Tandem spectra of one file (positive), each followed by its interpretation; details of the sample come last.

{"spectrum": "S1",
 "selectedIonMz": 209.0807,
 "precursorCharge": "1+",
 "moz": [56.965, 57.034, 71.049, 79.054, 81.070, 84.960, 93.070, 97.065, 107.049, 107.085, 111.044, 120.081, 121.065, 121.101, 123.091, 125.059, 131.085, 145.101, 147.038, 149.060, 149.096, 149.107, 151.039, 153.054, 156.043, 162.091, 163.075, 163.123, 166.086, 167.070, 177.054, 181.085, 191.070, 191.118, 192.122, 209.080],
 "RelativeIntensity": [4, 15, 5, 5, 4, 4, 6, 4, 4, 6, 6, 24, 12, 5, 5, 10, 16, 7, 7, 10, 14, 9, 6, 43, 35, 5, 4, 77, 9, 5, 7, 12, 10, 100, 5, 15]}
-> Losses from the precursor: CO to 181.085, C2H4O2 to 149.060. By mass alone: 153.054 C8H9O3+, 149.096 C10H13O+, 131.085 C10H11+, 125.059 C7H9O2+, 121.065 C8H9O+, 111.044 C6H7O2+, 107.085 C8H11+, 93.070 C7H9+, 57.034 C3H5O+. Retention time: 182 s.

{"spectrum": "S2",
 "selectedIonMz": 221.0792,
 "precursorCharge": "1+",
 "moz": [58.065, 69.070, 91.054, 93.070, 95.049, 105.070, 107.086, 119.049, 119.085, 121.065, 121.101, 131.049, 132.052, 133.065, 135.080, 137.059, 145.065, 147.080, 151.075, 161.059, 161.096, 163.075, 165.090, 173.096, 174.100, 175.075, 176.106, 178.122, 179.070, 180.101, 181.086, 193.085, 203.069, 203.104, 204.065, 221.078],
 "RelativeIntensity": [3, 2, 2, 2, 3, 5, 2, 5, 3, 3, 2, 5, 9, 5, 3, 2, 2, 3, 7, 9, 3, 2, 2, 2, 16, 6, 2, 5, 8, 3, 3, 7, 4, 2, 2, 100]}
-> Losses from the precursor: CO to 193.085, C2H2O to 179.070, CH2O2 to 175.075, C2H4O2 to 161.059. By mass alone: 135.080 C9H11O+, 121.065 C8H9O+, 119.085 C9H11+, 107.086 C8H11+, 105.070 C8H9+, 95.049 C6H7O+, 93.070 C7H9+, 91.054 C7H7+, 69.070 C5H9+, 58.065 C3H8N+. Retention time: 182 s.

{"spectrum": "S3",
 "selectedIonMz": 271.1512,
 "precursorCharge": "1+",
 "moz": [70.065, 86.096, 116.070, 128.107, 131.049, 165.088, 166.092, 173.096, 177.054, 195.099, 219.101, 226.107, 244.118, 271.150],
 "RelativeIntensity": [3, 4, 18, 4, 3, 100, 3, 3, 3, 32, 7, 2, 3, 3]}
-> Tentative composition C10H19N6O3+. This ion alone may not settle the call. (p = 0.85). Retention time: 183 s.
Fragment ions: m/z 271.150 C10H19N6O3+ precursor; m/z 195.099 C7H11N6O+ loss of C3H8O2; m/z 165.088 C6H9N6+; m/z 116.070 C5H10NO2+

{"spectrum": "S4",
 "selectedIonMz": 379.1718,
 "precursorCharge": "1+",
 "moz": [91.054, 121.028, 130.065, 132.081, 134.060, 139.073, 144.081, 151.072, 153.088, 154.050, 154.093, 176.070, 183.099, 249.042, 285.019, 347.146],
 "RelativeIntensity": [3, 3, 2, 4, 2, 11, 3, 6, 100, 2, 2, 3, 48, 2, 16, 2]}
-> No annotation. Retention time: 184 s.

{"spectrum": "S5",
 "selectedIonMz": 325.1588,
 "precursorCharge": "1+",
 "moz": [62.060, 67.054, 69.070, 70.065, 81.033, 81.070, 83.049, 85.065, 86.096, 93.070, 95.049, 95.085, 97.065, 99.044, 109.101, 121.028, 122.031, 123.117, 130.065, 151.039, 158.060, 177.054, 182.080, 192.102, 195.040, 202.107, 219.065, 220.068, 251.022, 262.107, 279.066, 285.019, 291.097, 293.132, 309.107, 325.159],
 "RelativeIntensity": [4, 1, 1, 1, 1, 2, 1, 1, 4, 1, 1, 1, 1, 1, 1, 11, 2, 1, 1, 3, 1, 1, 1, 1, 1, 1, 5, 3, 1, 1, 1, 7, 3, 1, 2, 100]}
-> Likely COCN(COC)c1nc(N)nc(N(COC)COC)n1 or a close isomer (C11H22N6O4, [M+Na]+). This ion alone may not settle the call. (p = 0.71). Retention time: 184 s.
Fragment ions: m/z 325.159 C11H22N6NaO4+ precursor; m/z 293.132 C10H18N6NaO3+ loss of CH4O; m/z 220.068 C8H11N3NaO3+; m/z 121.028 C7H5O2+; m/z 99.044 C5H7O2+; m/z 97.065 C6H9O+; m/z 95.085 C7H11+; m/z 95.049 C6H7O+; m/z 93.070 C7H9+; m/z 86.096 C5H12N+; m/z 85.065 C5H9O+; m/z 83.049 C5H7O+; m/z 81.070 C6H9+; m/z 81.033 C5H5O+; m/z 70.065 C4H8N+; m/z 69.070 C5H9+; m/z 67.054 C5H7+; m/z 62.060 C2H8NO+

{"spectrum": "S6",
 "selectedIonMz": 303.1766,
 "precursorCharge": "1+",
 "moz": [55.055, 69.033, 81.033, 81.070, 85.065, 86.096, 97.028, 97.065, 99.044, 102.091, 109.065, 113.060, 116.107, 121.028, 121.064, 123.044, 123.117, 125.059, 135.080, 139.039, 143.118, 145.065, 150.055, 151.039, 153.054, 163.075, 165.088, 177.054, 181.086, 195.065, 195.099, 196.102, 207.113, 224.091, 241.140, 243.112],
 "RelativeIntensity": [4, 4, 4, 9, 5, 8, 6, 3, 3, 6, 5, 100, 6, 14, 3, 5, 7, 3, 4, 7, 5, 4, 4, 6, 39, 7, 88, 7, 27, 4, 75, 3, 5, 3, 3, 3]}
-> Tentative composition C11H23N6O4+. (p = 0.77). Retention time: 184 s.
Fragment ions: m/z 165.088 C6H9N6+; m/z 143.118 C7H15N2O+; m/z 139.039 C7H7O3+; m/z 123.044 C7H7O2+; m/z 121.028 C7H5O2+; m/z 116.107 C6H14NO+; m/z 113.060 C6H9O2+; m/z 109.065 C7H9O+; m/z 102.091 C5H12NO+; m/z 97.028 C5H5O2+; m/z 86.096 C5H12N+; m/z 85.065 C5H9O+; m/z 81.070 C6H9+; m/z 81.033 C5H5O+

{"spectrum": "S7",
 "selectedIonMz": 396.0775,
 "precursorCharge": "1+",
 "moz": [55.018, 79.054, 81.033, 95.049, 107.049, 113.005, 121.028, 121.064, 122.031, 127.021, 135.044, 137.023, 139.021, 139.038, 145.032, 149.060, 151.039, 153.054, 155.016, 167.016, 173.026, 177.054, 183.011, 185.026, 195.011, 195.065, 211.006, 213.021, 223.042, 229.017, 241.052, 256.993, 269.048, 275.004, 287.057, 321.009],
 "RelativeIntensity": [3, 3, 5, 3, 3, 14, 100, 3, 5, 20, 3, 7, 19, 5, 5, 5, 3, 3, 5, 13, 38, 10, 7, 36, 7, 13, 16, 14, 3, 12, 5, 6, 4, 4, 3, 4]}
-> Likely calcium adduct ion: CaC16H22NO6S+. (p = 0.54). Retention time: 185 s.

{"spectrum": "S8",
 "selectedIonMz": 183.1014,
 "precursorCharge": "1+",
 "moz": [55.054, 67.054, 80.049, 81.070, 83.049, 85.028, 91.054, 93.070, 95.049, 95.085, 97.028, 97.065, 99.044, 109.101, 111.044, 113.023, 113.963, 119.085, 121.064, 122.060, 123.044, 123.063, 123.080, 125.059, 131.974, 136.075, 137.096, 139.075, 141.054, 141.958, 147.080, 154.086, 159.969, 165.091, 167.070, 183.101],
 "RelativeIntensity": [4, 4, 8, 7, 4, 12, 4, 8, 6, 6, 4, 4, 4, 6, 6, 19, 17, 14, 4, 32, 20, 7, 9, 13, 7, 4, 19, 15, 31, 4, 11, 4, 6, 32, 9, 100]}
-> Likely formula C10H14O3 ([M+H]+, ion C10H15O3+). (p = 0.72). Retention time: 185 s.
Fragment ions: m/z 183.101 C10H15O3+ precursor; m/z 167.070 C9H11O3+ loss of CH4; m/z 165.091 C10H13O2+ loss of H2O; m/z 147.080 C10H11O+ loss of 2 H2O; m/z 141.054 C7H9O3+ loss of C3H6; m/z 139.075 C8H11O2+ loss of C2H4O; m/z 137.096 C9H13O+ loss of CH2O2; m/z 125.059 C7H9O2+ loss of C3H6O; m/z 123.080 C8H11O+ loss of C2H4O2; m/z 123.044 C7H7O2+ loss of C3H8O; m/z 121.064 C8H9O+ loss of C2H6O2; m/z 119.085 C9H11+ loss of CH2O2 + H2O; m/z 113.023 C5H5O3+ loss of C5H10; m/z 111.044 C6H7O2+ loss of C4H8O; m/z 109.101 C8H13+ loss of C2H2O3; m/z 99.044 C5H7O2+ loss of C5H8O; m/z 97.065 C6H9O+ loss of C4H6O2; m/z 97.028 C5H5O2+ loss of C5H10O; m/z 95.085 C7H11+ loss of C3H4O3; m/z 95.049 C6H7O+ loss of C4H8O2; m/z 93.070 C7H9+ loss of C3H6O3; m/z 91.054 C7H7+ loss of C3H8O3; m/z 85.028 C4H5O2+ loss of C6H10O; m/z 83.049 C5H7O+; m/z 81.070 C6H9+; m/z 67.054 C5H7+; m/z 55.054 C4H7+

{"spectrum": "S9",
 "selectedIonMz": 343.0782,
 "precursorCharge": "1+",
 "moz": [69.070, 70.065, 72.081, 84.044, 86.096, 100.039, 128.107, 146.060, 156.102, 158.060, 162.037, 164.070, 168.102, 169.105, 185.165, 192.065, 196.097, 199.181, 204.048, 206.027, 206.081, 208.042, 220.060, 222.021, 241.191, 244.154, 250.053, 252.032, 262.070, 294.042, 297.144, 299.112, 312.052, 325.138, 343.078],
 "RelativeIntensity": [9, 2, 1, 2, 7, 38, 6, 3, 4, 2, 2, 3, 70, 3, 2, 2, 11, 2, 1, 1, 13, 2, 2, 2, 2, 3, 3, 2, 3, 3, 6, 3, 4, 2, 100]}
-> By mass alone: 156.102 C8H14NO2+, 128.107 C7H14NO+, 100.039 C4H6NO2+, 86.096 C5H12N+, 69.070 C5H9+. Candidate ion formulas, none certain: C14H19N2O4S2+, score 0.09. Retention time: 186 s.

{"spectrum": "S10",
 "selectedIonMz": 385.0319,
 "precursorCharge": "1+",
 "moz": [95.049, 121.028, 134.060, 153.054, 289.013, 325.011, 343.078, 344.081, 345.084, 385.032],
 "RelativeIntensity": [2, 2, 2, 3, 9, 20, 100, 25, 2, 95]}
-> Tentative composition C14H16Cl2N2NaO5+. This ion alone may not settle the call. Some main peaks are unassigned, so the spectrum may be mixed. Retention time: 186 s.

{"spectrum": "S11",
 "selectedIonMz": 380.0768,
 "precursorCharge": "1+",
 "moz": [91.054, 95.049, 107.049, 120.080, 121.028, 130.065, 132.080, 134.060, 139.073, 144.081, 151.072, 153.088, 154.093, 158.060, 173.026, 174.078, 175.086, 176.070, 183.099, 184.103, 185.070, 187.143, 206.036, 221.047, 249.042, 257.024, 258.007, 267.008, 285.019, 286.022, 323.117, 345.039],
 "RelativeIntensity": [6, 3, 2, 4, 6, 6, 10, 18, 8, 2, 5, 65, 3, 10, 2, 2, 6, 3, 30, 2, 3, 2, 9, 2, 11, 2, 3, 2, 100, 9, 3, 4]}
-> Likely formula C14H16Cl2N2O5 ([M+NH4]+, ion C14H20Cl2N3O5+). (p = 0.75). Retention time: 187 s.
Candidates for C14H16Cl2N2O5 [M+NH4]+, with the chance of each: 0.13 CC(=O)OCC(NC(=O)C(Cl)Cl)C(O)c1ccc(C(N)=O)cc1 (in silico); 0.03 CC(=O)OCC(NC(=O)C(Cl)Cl)C(O)c1ccc(NC=O)cc1 (in silico); 0.84 not listed
Fragment ions: m/z 285.019 C12H11Cl2N2O2+ loss of C2H9NO3; m/z 249.042 C12H10ClN2O2+; m/z 206.036 C11H9ClNO+; m/z 175.086 C10H11N2O+; m/z 158.060 C10H8NO+; m/z 134.060 C8H8NO+; m/z 132.080 C9H10N+; m/z 130.065 C9H8N+; m/z 121.028 C7H5O2+; m/z 120.080 C8H10N+; m/z 91.054 C7H7+

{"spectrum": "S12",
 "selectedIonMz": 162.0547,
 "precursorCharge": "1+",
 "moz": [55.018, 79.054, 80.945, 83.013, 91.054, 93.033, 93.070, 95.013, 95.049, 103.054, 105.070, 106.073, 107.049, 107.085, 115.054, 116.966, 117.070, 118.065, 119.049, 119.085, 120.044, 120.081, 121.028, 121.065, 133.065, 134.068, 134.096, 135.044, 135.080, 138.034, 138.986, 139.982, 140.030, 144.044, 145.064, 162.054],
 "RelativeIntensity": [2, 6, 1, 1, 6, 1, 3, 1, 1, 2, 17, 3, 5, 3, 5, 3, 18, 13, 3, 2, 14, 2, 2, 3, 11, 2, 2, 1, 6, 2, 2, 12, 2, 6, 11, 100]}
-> Tentative composition C9H8NO2+. Retention time: 187 s.

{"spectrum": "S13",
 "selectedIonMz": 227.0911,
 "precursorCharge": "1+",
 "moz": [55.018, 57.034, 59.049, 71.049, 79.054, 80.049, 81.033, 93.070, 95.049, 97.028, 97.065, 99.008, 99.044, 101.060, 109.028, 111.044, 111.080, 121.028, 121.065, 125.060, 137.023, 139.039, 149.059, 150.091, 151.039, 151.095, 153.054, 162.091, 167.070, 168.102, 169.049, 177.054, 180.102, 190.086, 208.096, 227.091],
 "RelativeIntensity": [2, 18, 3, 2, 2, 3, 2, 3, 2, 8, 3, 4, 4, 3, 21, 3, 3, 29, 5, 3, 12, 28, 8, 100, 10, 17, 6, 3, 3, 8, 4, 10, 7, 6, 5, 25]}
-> Likely formula C11H14O5 ([M+H]+, ion C11H15O5+). (p = 0.78). Retention time: 187 s.
Fragment ions: m/z 227.091 C11H15O5+ precursor; m/z 177.054 C10H9O3+ loss of CH6O2; m/z 153.054 C8H9O3+ loss of C3H6O2; m/z 151.039 C8H7O3+ loss of C3H8O2; m/z 149.059 C9H9O2+ loss of C2H6O3; m/z 139.039 C7H7O3+ loss of C4H8O2; m/z 137.023 C7H5O3+ loss of C4H10O2; m/z 121.065 C8H9O+; m/z 121.028 C7H5O2+; m/z 109.028 C6H5O2+; m/z 99.044 C5H7O2+; m/z 99.008 C4H3O3+; m/z 97.028 C5H5O2+; m/z 57.034 C3H5O+

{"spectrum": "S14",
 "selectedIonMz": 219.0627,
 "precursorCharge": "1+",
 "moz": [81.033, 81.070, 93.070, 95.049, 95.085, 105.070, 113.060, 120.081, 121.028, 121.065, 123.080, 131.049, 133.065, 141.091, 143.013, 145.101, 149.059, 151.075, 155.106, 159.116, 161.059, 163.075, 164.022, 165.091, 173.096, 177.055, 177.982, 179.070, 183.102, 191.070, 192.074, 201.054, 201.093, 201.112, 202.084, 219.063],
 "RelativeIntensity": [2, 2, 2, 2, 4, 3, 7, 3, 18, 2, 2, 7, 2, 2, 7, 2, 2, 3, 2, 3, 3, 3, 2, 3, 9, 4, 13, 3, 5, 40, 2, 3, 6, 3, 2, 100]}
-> The ion is C10H12NaO4+. This ion alone may not settle the call. Retention time: 188 s.

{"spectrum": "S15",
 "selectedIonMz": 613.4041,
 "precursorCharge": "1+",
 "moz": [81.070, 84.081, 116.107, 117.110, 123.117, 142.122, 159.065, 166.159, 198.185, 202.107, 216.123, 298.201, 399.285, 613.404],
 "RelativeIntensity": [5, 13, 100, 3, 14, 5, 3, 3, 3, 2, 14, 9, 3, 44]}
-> Likely formula C32H56N2O9 ([M+H]+, ion C32H57N2O9+). (p = 0.78). Retention time: 189 s.
Fragment ions: m/z 613.404 C32H57N2O9+ precursor; m/z 298.201 C16H28NO4+; m/z 216.123 C10H18NO4+; m/z 142.122 C8H16NO+; m/z 123.117 C9H15+; m/z 116.107 C6H14NO+; m/z 84.081 C5H10N+; m/z 81.070 C6H9+

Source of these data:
Source: Alternaria
Instrument: Q Exactive
Sample: time: 3 weeks; material: fungal culture extract; method: C18 reverse phase, positive ESI, Q Exactive; extract: ethyl acetate
Data set: Chemical and Genetic Fungal Diversity
Tags: LCMS, ALTERNARIA
